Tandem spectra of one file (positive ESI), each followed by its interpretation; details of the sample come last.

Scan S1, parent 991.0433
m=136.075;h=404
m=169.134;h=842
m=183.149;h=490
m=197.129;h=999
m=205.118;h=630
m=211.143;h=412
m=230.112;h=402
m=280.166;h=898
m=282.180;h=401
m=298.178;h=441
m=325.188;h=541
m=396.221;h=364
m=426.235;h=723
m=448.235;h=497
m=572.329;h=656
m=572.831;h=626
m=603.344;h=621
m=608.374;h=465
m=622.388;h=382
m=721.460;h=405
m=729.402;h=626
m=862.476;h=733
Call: Small ions: 169.134 C9H17N2O+. Formula: undetermined. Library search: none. RT = 269 s

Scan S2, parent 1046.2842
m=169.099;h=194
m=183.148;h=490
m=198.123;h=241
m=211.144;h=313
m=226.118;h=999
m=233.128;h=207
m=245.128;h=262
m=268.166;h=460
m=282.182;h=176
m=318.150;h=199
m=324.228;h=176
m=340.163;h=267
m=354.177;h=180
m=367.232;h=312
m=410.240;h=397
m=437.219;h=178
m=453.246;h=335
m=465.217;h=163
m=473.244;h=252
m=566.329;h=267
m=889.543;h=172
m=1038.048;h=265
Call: Formula: undetermined. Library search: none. RT = 282 s

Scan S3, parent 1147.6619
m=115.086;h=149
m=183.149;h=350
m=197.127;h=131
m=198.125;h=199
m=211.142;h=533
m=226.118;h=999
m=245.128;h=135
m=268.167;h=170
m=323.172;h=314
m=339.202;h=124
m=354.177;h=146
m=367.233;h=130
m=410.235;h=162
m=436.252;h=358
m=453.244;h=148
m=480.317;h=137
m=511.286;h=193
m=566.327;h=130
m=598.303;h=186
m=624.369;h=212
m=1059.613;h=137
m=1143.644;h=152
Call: Small ions: 115.086 C5H11N2O+. Formula: undetermined. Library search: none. RT = 299 s

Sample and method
Organism or sample type: Homo sapiens
Acquired on: maXis
Run details: method: positive ESI, C18 RP-UPLC, maXis Impact, 5 uL injection; extract: methanol-water (4:1); material: breast milk; clinical group: healthy
